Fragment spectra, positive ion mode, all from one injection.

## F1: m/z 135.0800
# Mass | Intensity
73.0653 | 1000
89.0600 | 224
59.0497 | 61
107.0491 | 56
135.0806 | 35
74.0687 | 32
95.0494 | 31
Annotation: Composition C9H11O+; not identified further. Retention 365 s.

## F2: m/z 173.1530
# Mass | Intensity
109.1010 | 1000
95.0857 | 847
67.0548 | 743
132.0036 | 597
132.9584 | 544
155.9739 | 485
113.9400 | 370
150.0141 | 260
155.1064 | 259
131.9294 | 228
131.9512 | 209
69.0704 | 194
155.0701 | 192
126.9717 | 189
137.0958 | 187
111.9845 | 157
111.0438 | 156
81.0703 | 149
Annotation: C10H21O2+; most likely C10H20O2 as [M+H]+. No structure assigned. Retention 375 s.

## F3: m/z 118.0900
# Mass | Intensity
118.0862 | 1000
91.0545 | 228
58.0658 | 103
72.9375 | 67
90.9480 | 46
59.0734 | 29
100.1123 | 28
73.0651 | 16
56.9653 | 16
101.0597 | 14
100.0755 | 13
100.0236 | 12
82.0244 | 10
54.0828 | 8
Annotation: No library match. No confident formula. Retention 376 s.

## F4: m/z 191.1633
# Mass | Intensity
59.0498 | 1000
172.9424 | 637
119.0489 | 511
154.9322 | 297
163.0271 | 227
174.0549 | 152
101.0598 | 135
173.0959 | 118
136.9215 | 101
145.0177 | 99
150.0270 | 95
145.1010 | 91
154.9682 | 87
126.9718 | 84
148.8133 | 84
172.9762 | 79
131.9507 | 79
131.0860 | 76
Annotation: Ion formula probably C10H23O3+. Some main peaks are unassigned, so the spectrum may be mixed. Retention 378 s.

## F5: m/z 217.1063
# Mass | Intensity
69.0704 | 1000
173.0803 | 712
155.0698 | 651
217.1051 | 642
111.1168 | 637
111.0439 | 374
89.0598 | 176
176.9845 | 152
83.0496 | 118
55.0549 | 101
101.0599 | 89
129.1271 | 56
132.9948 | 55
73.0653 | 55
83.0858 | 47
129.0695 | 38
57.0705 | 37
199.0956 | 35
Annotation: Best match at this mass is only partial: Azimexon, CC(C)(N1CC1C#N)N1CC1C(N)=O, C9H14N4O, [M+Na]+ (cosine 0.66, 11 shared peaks). Candidate ion formulas, none certain: C10H17O5+ 0.87. If right, neutral C10H16O5, [M+H]+. Assuming C10H17O5+: fragment formulas: 173.0803 C8H13O4+, 155.0698 C8H11O3+, 129.1271 C8H17O+, 111.1168 C8H15+, 111.0439 C6H7O2+, 101.0599 C5H9O2+, 89.0598 C4H9O2+, 83.0858 C6H11+, 83.0496 C5H7O+, 73.0653 C4H9O+, 69.0704 C5H9+, 55.0549 C4H7+. Mass differences fit C6H10O5 to 55.0549. Retention 382 s.

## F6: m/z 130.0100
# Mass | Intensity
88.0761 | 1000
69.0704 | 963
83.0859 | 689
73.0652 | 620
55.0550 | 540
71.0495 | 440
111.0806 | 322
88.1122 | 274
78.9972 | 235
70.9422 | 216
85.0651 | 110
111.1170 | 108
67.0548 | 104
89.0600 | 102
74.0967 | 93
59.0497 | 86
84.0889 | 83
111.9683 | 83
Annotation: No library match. No confident formula. Retention 383 s.

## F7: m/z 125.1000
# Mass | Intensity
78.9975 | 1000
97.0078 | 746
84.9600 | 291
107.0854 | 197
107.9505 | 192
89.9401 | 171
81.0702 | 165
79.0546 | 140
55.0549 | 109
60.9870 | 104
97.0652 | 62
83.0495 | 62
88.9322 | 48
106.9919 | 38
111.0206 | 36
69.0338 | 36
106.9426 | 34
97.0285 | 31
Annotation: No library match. No confident formula. Retention 394 s.

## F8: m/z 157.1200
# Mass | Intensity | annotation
106.9920 | 1000 | 
111.9684 | 807 | 
69.0704 | 676 | C5H9+ (C4H8O2 lost)
97.0651 | 387 | C6H9O+ (C3H8O lost)
139.1115 | 366 | C9H15O+ (H2O lost)
121.1010 | 337 | C9H13+ (2 H2O lost)
93.0702 | 316 | C7H9+ (C2H8O2 lost)
111.0804 | 314 | C7H11O+ (C2H6O lost)
125.0021 | 292 | 
78.9974 | 288 | 
95.0856 | 270 | C7H11+ (C2H6O2 lost)
81.0703 | 251 | C6H9+ (C3H8O2 lost)
139.0754 | 213 | 
97.1015 | 201 | C7H13+ (C2H4O2 lost)
83.0496 | 181 | C5H7O+ (C4H10O lost)
102.0916 | 175 | 
111.1169 | 171 | C8H15+ (CH2O2 lost)
55.0548 | 164 | C4H7+
Annotation: Composition C9H17O2+; not identified further. (p = 0.92). Retention 394 s.

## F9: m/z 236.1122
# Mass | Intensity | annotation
159.0646 | 1000 | C7H11O4+ (C2H7NO2 lost)
172.9428 | 346 | 
191.0591 | 292 | 
113.9639 | 263 | 
101.0599 | 260 | C5H9O2+
154.9324 | 217 | 
217.1940 | 102 | 
195.9587 | 99 | 
57.0705 | 83 | C4H9+
194.9401 | 82 | 
95.0855 | 81 | C7H11+
81.0702 | 81 | C6H9+
207.0298 | 75 | 
190.9525 | 74 | 
150.9846 | 74 | 
218.1109 | 73 | 
219.0533 | 71 | 
163.0048 | 69 | 
Annotation: [M+NH4]+ of C9H14O6; best candidate, uncertain: triacetin, CC(=O)OCC(COC(C)=O)OC(C)=O. (p = 0.56). Retention 396 s.
Structure candidates for C9H14O6 [M+NH4]+, most likely first: triacetin, CC(=O)OCC(COC(C)=O)OC(C)=O, p=0.56 | 1,1-diacetyloxypropan-2-yl acetate, CC(=O)OC(C)C(OC(C)=O)OC(C)=O, p=0.07 | something else, p=0.37

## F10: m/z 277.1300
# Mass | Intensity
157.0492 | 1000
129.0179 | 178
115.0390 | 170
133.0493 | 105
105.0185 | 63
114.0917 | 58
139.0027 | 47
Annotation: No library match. No confident formula. Low-mass fragments fit 115.0390 C5H7O3+, 114.0917 C6H12NO+, 105.0185 C3H5O4+. Retention 407 s.

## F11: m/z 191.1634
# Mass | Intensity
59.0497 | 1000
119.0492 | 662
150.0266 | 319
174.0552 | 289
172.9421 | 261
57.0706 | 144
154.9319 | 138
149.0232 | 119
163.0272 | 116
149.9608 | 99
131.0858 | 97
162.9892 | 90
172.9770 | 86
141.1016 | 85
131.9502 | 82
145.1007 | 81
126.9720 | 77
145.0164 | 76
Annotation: Ion formula probably C10H23O3+. Some main peaks are unassigned, so the spectrum may be mixed. Retention 412 s.

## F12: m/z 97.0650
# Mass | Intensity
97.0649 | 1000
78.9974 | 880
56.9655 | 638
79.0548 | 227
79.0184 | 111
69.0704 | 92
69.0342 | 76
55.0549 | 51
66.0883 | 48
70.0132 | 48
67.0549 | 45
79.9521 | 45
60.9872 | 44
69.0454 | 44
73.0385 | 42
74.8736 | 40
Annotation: Ion formula probably C6H9O+. Possibly formed in the source. Retention 424 s.

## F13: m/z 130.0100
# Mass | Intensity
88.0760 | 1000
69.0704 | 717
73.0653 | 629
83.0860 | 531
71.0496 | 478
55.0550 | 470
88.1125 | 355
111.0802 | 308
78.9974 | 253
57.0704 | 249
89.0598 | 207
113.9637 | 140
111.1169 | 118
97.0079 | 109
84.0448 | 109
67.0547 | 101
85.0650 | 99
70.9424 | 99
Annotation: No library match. No confident formula. Retention 425 s.

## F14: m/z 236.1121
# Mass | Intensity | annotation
159.0648 | 1000 | C7H11O4+ (C2H7NO2 lost)
172.9427 | 317 | 
113.9636 | 234 | 
154.9311 | 124 | 
191.0594 | 123 | 
89.0600 | 122 | C4H9O2+
101.0603 | 118 | C5H9O2+
195.9589 | 107 | 
133.0076 | 105 | 
179.1065 | 101 | 
219.0526 | 97 | 
217.1948 | 88 | 
207.0313 | 87 | 
212.9637 | 83 | 
218.0289 | 82 | 
190.9519 | 80 | 
59.0496 | 70 | C3H7O+
189.0459 | 68 | 
Annotation: [M+NH4]+ of C9H14O6; best candidate, uncertain: triacetin, CC(=O)OCC(COC(C)=O)OC(C)=O. (p = 0.55). Retention 428 s.
Structure candidates for C9H14O6 [M+NH4]+, most likely first: triacetin, CC(=O)OCC(COC(C)=O)OC(C)=O, p=0.55 | 1,1-diacetyloxypropan-2-yl acetate, CC(=O)OC(C)C(OC(C)=O)OC(C)=O, p=0.07 | something else, p=0.38

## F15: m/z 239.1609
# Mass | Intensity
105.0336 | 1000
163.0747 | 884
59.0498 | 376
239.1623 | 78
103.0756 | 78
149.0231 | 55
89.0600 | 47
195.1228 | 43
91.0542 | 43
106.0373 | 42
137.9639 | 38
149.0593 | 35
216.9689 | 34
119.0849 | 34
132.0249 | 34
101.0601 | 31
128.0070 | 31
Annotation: Ion formula probably C12H24NaO3+. Another ion of the same compound would help confirm this. Retention 429 s.

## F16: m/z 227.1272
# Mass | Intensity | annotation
114.0912 | 1000 | 
181.0493 | 755 | 
141.0904 | 658 | C8H13O2+ (C4H6O2 lost)
155.0697 | 641 | C8H11O3+ (C4H8O lost)
167.0696 | 573 | C9H11O3+ (C3H8O lost)
140.0465 | 541 | C7H8O3+•
163.9398 | 456 | 
130.0079 | 414 | 
123.0806 | 332 | C8H11O+
149.0593 | 331 | C9H9O2+ (C3H10O2 lost)
121.1011 | 319 | C9H13+
151.1117 | 294 | C10H15O+ (C2H4O3 lost)
69.0704 | 193 | C5H9+
95.0856 | 170 | C7H11+
93.0703 | 167 | C7H9+
107.0854 | 165 | C8H11+
99.0442 | 160 | C5H7O2+
109.1010 | 156 | C8H13+
Annotation: C12H19O4+; most likely C12H18O4 as [M+H]+. No structure assigned. (p = 0.76). Retention 431 s.

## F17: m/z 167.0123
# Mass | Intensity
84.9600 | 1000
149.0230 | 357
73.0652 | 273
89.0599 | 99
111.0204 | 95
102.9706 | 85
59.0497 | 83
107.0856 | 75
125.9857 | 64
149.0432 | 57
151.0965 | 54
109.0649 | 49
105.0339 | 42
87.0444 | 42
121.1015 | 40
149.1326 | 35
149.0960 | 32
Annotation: Likely inorganic or metal-containing ion. This scan alone may not settle the call. (p = 0.76). Retention 433 s.

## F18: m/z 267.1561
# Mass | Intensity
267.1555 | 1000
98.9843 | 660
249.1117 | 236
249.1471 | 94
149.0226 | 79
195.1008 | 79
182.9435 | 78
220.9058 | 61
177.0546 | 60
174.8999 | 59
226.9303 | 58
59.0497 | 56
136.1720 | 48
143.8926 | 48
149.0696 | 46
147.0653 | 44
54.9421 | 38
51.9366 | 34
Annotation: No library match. No confident formula. Mass differences fit H2O to 249.1471. Low-mass fragments fit 59.0497 C3H7O+. Retention 435 s.

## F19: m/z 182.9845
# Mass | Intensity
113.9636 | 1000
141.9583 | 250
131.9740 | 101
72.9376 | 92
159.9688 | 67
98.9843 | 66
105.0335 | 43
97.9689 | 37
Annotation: Likely inorganic or metal-containing ion. (p = 0.80). Retention 439 s.

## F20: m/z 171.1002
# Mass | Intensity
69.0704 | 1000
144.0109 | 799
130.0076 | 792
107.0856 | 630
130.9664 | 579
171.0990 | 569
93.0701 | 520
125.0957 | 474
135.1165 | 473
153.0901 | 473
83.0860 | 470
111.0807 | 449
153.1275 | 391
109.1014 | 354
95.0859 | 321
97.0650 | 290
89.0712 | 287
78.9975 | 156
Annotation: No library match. No confident formula. Mass differences fit H2O to 153.0901, CH2O2 to 125.0957, C2H4O2 to 111.0807, CH2O2 + H2O to 107.0856. Low-mass fragments fit 109.1014 C8H13+, 107.0856 C8H11+, 95.0859 C7H11+, 93.0701 C7H9+, 83.0860 C6H11+, 69.0704 C5H9+. Retention 439 s.

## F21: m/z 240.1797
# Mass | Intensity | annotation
105.0336 | 1000 | 
59.0498 | 752 | C3H7O+
103.0754 | 749 | C5H11O2+
163.0749 | 598 | 
89.0600 | 354 | C4H9O2+
149.0237 | 170 | 
195.1230 | 161 | C8H19O5+ (C2H7N lost)
164.0787 | 138 | 
101.0601 | 133 | C5H9O2+
106.0374 | 126 | 
81.0700 | 100 | C6H9+
99.0448 | 95 | C5H7O2+
119.0857 | 94 | C9H11+
133.0860 | 93 | 
165.0575 | 83 | 
90.0239 | 79 | 
107.0848 | 76 | C8H11+
62.0001 | 74 | 
Annotation: Composition C10H26NO5+; not identified further. (p = 0.99). Retention 440 s.

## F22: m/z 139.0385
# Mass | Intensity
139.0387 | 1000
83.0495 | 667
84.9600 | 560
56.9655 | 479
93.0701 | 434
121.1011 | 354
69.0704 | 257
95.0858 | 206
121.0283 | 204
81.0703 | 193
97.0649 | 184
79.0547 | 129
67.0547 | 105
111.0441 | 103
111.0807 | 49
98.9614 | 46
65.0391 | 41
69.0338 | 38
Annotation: Composition C7H7O3+; not identified further. Retention 441 s.

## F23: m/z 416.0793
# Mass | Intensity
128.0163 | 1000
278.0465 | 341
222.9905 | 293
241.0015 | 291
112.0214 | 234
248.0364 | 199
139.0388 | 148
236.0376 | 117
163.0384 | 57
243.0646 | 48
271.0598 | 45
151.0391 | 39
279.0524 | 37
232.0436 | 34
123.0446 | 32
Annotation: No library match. Candidate ion formulas, none certain: C20H18NO7S+ 0.36. Retention 443 s.

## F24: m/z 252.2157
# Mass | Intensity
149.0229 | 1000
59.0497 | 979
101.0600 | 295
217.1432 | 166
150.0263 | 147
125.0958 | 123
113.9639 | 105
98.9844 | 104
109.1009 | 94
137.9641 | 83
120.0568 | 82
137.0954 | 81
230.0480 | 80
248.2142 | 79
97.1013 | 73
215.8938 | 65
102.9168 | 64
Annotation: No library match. No confident formula. Retention 450 s.

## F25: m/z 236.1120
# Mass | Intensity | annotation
159.0647 | 1000 | C7H11O4+ (C2H7NO2 lost)
101.0599 | 216 | C5H9O2+
89.0600 | 123 | C4H9O2+
189.0905 | 99 | 
219.1001 | 99 | 
191.0583 | 93 | 
172.9429 | 85 | 
59.0496 | 83 | C3H7O+
57.0341 | 77 | C3H5O+
133.0079 | 73 | 
109.1013 | 70 | C8H13+
218.1111 | 62 | 
177.1282 | 60 | 
56.9656 | 56 | 
149.0249 | 53 | 
129.1281 | 51 | C8H17O+
168.1058 | 50 | 
148.8129 | 48 | 
Annotation: C9H18NO6+; most likely C9H14O6 as [M+NH4]+. No structure assigned. This scan alone may not settle the call. (p = 0.92). Retention 451 s.
Structure candidates for C9H14O6 [M+NH4]+, most likely first: 1,1-diacetyloxypropan-2-yl acetate, CC(=O)OC(C)C(OC(C)=O)OC(C)=O, p=0.31 | triacetin, CC(=O)OCC(COC(C)=O)OC(C)=O, p=0.17 | 3,3-diacetyloxypropyl acetate, CC(=O)OCCC(OC(C)=O)OC(C)=O, p=0.03 | something else, p=0.49

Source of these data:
The study covers: Bacteria, Fungi
Mass spectrometer: Q Exactive Plus
Setting: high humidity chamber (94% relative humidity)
Material: building material coupon swab
Data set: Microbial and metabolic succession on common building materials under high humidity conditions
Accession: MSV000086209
